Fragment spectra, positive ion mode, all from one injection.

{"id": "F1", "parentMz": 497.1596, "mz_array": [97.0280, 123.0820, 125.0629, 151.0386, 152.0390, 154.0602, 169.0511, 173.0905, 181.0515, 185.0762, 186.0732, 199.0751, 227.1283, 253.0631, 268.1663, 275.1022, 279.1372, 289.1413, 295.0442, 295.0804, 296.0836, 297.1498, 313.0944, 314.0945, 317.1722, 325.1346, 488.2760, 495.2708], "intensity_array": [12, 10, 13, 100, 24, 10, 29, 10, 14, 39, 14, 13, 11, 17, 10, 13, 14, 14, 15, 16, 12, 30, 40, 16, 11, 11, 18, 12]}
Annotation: Ion C23H29O12+, likely [M+H]+ of C23H28O12; structure open. A better scan would help confirm this. Retention 3.3 min.
Chance of each structure for C23H28O12 [M+H]+: COc1cc(C(=O)OCC2OC(Oc3cc(OC)c(OC)c(OC)c3)C(O)C(O)C2O)ccc1O: 0.11 | COc1cc(OC)c(OC2OC(COC(=O)c3ccc(O)c(OC)c3)C(O)C(O)C2O)c(OC)c1 (in silico): 0.03 | none of these: 0.86
Assigned peaks: 317.1722 = C19H25O4+ | 313.0944 = C14H17O8+ | 297.1498 = C19H21O3+ | 295.0804 = C14H15O7+ | 295.0442 = C13H11O8+ | 289.1413 = C17H21O4+ | 279.1372 = C19H19O2+ | 227.1283 = C12H19O4+ | 199.0751 = C13H11O2+ | 181.0515 = C9H9O4+ | 169.0511 = C8H9O4+ | 151.0386 = C8H7O3+ | 123.0820 = C8H11O+ | 97.0280 = C5H5O2+

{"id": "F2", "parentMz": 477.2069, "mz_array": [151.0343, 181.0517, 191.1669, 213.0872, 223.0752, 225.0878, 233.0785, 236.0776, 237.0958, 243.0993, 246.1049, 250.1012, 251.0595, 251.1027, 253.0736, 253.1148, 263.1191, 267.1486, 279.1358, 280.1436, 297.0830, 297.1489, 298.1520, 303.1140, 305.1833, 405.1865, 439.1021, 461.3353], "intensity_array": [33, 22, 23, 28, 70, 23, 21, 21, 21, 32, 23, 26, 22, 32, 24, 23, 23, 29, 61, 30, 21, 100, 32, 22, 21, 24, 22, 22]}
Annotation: Ion formula probably C25H33O9+. A better scan would help confirm this. Retention 3.3 min.

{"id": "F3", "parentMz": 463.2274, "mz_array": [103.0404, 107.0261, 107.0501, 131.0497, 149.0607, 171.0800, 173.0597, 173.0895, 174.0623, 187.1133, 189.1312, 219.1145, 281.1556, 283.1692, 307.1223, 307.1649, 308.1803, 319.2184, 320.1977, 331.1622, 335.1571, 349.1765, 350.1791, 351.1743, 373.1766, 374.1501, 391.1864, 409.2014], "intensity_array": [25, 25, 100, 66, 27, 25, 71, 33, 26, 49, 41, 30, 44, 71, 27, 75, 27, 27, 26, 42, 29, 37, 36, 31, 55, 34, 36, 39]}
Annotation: Tentatively OCC1OC(OC(CCCCc2ccc(O)cc2)CCc2ccc(O)cc2)C(O)C(O)C1O or a related isomer (C25H34O8, [M+H]+). A better scan would help confirm this. Retention 3.6 min.
Chance of each structure for C25H34O8 [M+H]+: OCC1OC(OC(CCCCc2ccc(O)cc2)CCc2ccc(O)cc2)C(O)C(O)C1O: 0.22 | none of these: 0.78
Assigned peaks: 409.2014 = C25H29O5+ (3 H2O lost) | 391.1864 = C25H27O4+ (H8O4 lost) | 373.1766 = C25H25O3+ (H10O5 lost) | 349.1765 = C23H25O3+ | 283.1692 = C19H23O2+ | 281.1556 = C19H21O2+ | 219.1145 = C17H15+ | 187.1133 = C13H15O+ | 173.0597 = C11H9O2+ | 171.0800 = C12H11O+ | 149.0607 = C9H9O2+ | 131.0497 = C9H7O+ | 107.0501 = C7H7O+ | 103.0404 = C4H7O3+

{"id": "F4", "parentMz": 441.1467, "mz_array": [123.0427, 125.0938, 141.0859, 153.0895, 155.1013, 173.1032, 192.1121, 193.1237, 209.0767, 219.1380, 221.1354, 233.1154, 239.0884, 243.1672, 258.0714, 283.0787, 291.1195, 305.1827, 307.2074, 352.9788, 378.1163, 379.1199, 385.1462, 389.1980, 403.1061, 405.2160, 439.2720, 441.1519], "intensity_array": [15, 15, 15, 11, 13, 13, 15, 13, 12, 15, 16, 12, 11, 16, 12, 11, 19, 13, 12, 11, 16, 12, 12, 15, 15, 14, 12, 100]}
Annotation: Ion formula probably C22H26NaO8+. This ion alone may not settle the call. Retention 3.6 min.

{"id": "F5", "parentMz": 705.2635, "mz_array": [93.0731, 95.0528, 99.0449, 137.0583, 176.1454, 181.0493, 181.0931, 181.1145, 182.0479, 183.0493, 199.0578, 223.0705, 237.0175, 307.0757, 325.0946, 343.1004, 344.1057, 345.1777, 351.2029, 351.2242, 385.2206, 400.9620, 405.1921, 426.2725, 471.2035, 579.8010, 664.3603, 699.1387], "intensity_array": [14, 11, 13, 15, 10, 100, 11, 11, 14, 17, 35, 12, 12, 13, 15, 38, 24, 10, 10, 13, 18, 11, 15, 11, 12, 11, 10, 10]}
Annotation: Candidate ion formulas, none certain: C35H40F3N2O10+ (92% of fragment height). Top candidate: [M+H]+ of C35H39F3N2O10. If C35H40F3N2O10+: main product ions: 183.0493 C5H11O7+, 181.0931 C7H12F3N2+, 99.0449 C5H7O2+. Retention 3.5 min.

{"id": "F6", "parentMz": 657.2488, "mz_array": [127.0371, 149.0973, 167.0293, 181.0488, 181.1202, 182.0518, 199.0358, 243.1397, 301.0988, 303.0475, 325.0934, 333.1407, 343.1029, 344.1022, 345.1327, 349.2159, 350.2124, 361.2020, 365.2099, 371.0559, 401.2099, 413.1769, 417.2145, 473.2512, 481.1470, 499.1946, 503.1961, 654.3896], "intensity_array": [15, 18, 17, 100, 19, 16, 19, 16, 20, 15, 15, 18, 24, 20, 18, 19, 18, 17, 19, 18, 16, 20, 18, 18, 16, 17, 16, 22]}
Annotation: Ion C34H41O13+, likely [M+H]+ of C34H40O13; structure open. A better scan would help confirm this. Retention 3.3 min.
Assigned peaks: 503.1961 = C26H31O10+ | 499.1946 = C27H31O9+ | 481.1470 = C26H25O9+ | 473.2512 = C27H37O7+ | 417.2145 = C20H33O9+ | 401.2099 = C27H29O3+ | 365.2099 = C24H29O3+ | 361.2020 = C21H29O5+ | 349.2159 = C24H29O2+ | 345.1327 = C19H21O6+ | 343.1029 = C15H19O9+ | 333.1407 = C11H25O11+ | 325.0934 = C15H17O8+ | 301.0988 = C24H13+ | 243.1397 = C16H19O2+ | 181.0488 = C9H9O4+ | 149.0973 = C10H13O+

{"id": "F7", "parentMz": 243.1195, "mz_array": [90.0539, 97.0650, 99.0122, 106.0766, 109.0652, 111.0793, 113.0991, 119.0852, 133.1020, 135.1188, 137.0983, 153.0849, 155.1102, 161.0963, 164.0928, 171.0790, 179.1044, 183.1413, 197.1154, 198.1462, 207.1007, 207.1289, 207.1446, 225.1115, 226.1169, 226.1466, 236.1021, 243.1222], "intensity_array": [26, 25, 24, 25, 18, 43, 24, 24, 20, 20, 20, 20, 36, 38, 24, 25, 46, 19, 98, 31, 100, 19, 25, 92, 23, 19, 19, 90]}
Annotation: Ion formula probably C12H19O5+. A better scan would help confirm this. Retention 3.5 min.
Assigned peaks: 243.1222 = precursor | 225.1115 = C12H17O4+ (H2O lost) | 207.1007 = C12H15O3+ (2 H2O lost) | 197.1154 = C11H17O3+ (CH2O2 lost) | 171.0790 = C12H11O+ (H8O4 lost) | 161.0963 = C11H13O+ (CH6O4 lost) | 135.1188 = C10H15+ | 133.1020 = C10H13+ | 119.0852 = C9H11+ | 111.0793 = C7H11O+ | 109.0652 = C7H9O+ | 97.0650 = C6H9O+

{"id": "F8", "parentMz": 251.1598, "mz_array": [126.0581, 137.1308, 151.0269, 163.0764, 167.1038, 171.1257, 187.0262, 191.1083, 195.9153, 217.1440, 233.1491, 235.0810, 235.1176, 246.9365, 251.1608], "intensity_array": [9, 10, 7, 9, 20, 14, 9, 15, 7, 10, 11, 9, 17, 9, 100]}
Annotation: Ion formula probably C10H23N2O5+. This ion alone may not settle the call. Retention 3.4 min.

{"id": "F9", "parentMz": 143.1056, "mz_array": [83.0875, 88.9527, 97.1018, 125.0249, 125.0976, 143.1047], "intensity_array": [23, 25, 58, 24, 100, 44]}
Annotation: Ion C8H15O2+, likely [M+H]+ of C8H14O2; structure open. Likely class: Lactones. A better scan would help confirm this. Retention 3.4 min.
Chance of each structure for C8H14O2 [M+H]+: CCCC1CCCC(=O)O1: 0.31 | gamma-Octanolactone, CCCCC1CCC(=O)O1: 0.10 | none of these: 0.59
Assigned peaks: 125.0976 = C8H13O+ (H2O lost) | 97.1018 = C7H13+ (CH2O2 lost) | 83.0875 = C6H11+ (C2H4O2 lost)

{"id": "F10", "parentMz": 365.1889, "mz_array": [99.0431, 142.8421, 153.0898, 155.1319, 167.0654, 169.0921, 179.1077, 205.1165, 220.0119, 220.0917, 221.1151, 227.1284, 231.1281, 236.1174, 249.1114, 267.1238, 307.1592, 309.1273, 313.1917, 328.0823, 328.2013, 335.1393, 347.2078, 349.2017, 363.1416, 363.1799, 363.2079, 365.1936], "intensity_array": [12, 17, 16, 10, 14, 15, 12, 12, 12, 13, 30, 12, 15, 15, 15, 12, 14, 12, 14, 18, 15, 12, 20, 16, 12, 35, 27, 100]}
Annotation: Neutral losses: C4H8 to 309.1273. Retention 3.5 min.

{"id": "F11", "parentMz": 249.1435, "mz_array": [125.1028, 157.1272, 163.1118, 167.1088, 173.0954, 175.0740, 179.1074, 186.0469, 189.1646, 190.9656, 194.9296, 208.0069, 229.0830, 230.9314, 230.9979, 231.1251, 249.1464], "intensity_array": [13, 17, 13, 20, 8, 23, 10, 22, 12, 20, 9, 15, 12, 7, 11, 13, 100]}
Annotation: Ion formula probably C13H22NaO3+. This ion alone may not settle the call. Retention 3.5 min.

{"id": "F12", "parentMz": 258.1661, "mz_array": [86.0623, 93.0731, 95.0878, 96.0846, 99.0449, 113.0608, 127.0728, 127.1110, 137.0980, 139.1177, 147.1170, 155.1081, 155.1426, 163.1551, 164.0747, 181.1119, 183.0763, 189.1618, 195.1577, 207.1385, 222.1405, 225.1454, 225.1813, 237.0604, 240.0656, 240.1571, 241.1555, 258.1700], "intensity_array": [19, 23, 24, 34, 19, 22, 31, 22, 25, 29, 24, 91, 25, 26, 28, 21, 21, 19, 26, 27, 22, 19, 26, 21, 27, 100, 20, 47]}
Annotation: Neutral losses: H2O to 240.1571. Low-mass fragments fit 163.1551 C6H19N4O+, 137.0980 C9H13O+. Retention 3.5 min.

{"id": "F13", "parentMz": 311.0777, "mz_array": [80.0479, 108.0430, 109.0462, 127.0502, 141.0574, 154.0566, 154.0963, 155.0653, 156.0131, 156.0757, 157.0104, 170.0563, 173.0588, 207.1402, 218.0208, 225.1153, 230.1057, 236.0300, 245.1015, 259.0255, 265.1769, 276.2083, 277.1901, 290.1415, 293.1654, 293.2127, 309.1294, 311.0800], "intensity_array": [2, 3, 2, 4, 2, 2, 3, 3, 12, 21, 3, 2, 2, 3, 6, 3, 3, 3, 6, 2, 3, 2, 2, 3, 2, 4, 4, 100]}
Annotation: [M+H]+ of C12H14N4O4S; best candidate, uncertain: Sulfadimethoxine, COc1cc(NS(=O)(=O)c2ccc(N)cc2)nc(OC)n1. Likely class: Benzene and substituted derivatives. Retention 3.4 min.
Chance of each structure for C12H14N4O4S [M+H]+: Sulfadimethoxine, COc1cc(NS(=O)(=O)c2ccc(N)cc2)nc(OC)n1: 0.56 | Sulfadoxine, COc1ncnc(NS(=O)(=O)c2ccc(N)cc2)c1OC: 0.17 | sulphamoprine, COc1cc(OC)nc(NS(=O)(=O)c2ccc(N)cc2)n1: 0.07 | none of these: 0.20
Assigned peaks: 311.0800 = precursor | 245.1015 = C12H13N4O2+ (H2O2S lost) | 170.0563 = C6H8N3O3+ | 156.0757 = C6H10N3O2+ | 156.0131 = C6H6NO2S+ | 155.0653 = C7H11N2S+ | 154.0963 = C7H12N3O+ | 127.0502 = C5H7N2O2+ | 80.0479 = C5H6N+

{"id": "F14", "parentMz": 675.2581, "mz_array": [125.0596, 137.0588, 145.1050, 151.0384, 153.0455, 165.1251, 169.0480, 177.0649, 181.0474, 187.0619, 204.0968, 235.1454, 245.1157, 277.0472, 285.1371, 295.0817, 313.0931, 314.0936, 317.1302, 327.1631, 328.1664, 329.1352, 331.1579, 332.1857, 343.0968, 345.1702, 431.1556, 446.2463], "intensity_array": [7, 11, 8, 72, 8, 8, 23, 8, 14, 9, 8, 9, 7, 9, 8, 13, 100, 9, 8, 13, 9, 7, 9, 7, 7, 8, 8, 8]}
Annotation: Tentatively COc1cc(CC(CO)C(CO)Cc2ccc(OC3OC(COC(=O)c4ccc(O)c(OC)c4)C(O)C(O)C3O)c(OC)c2)ccc1O or a related isomer (C34H42O14, [M+H]+). Likely class: Lignan glycosides. A better scan would help confirm this. Retention 3.5 min.
Chance of each structure for C34H42O14 [M+H]+: COc1cc(CC(CO)C(CO)Cc2ccc(OC3OC(COC(=O)c4ccc(O)c(OC)c4)C(O)C(O)C3O)c(OC)c2)ccc1O: 0.36 | none of these: 0.64
Assigned peaks: 431.1556 = C19H27O11+ | 345.1702 = C20H25O5+ | 343.0968 = C22H15O4+ | 317.1302 = C25H17+ | 313.0931 = C14H17O8+ | 295.0817 = C14H15O7+ | 277.0472 = C17H9O4+ | 245.1157 = C15H17O3+ | 187.0619 = C8H11O5+ | 169.0480 = C8H9O4+ | 151.0384 = C8H7O3+ | 137.0588 = C8H9O2+ | 125.0596 = C7H9O2+

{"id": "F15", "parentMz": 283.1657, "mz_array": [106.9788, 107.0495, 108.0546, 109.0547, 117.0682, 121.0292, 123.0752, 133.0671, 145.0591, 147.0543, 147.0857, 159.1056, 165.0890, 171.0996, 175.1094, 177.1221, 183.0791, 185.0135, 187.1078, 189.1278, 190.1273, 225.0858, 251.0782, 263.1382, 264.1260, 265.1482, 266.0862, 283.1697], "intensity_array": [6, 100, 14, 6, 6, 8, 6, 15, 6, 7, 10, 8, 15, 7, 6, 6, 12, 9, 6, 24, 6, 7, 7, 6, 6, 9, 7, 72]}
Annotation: Ion formula probably C19H23O2+. A better scan would help confirm this. Retention 3.6 min.
Assigned peaks: 283.1697 = precursor | 189.1278 = C13H17O+ (C6H6O lost) | 183.0791 = C13H11O+ | 121.0292 = C7H5O2+ | 117.0682 = C9H9+ | 107.0495 = C7H7O+

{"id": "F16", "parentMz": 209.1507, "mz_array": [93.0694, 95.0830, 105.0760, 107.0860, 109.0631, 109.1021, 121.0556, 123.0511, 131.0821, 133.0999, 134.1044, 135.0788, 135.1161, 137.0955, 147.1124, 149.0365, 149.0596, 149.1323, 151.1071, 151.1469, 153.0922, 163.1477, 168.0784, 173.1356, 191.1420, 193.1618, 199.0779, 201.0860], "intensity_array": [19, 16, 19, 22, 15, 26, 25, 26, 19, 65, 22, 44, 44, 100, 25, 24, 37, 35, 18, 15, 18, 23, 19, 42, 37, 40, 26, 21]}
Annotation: Composition C13H21O2+; not identified further. A better scan would help confirm this. Retention 3.6 min.
Assigned peaks: 191.1420 = C13H19O+ (H2O lost) | 163.1477 = C12H19+ (CH2O2 lost) | 153.0922 = C9H13O2+ (C4H8 lost) | 151.1469 = C11H19+ (C2H2O2 lost) | 149.1323 = C11H17+ (C2H4O2 lost) | 137.0955 = C9H13O+ (C4H8O lost) | 135.1161 = C10H15+ (C3H6O2 lost) | 135.0788 = C9H11O+ (C4H10O lost) | 133.0999 = C10H13+ (C3H8O2 lost) | 109.1021 = C8H13+ | 109.0631 = C7H9O+ | 107.0860 = C8H11+ | 93.0694 = C7H9+

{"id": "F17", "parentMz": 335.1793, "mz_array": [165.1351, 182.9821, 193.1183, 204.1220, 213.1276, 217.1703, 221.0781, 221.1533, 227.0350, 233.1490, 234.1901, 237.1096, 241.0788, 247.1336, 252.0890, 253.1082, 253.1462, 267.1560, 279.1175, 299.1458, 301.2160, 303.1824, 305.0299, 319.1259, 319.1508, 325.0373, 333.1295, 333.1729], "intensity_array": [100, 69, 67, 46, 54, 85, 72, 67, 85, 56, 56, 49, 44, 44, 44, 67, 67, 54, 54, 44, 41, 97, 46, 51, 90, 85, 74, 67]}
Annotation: Ion formula probably C17H28NaO5+. This ion alone may not settle the call. Retention 3.4 min.

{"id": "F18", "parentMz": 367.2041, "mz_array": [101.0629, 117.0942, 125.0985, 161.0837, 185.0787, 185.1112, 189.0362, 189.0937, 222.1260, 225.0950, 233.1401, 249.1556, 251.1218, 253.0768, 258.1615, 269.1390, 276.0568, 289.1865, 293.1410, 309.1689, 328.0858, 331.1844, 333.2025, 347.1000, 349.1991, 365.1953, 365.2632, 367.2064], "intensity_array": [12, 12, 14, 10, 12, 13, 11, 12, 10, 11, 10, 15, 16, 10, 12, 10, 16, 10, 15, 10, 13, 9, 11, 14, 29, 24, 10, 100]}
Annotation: Ion formula probably C22H27N2O3+. A better scan would help confirm this. Much of the strong signal is not assigned to this ion. Retention 3.3 min.

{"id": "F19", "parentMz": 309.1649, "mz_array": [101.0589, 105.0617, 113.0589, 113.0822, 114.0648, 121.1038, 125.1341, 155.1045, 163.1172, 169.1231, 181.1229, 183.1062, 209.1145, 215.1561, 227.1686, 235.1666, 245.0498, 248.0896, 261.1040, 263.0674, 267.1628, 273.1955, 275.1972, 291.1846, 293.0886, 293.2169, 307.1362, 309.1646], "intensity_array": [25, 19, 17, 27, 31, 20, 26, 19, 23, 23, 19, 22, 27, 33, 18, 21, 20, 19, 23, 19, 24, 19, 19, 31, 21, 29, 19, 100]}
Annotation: Neutral losses: C2H2O3 to 235.1666. Low-mass fragments fit 125.1341 C9H17+. Retention 3.6 min.

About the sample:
Acquired on: maXis
Sample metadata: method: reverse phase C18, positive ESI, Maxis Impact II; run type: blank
Dataset: Lululemon clothes study
Accession: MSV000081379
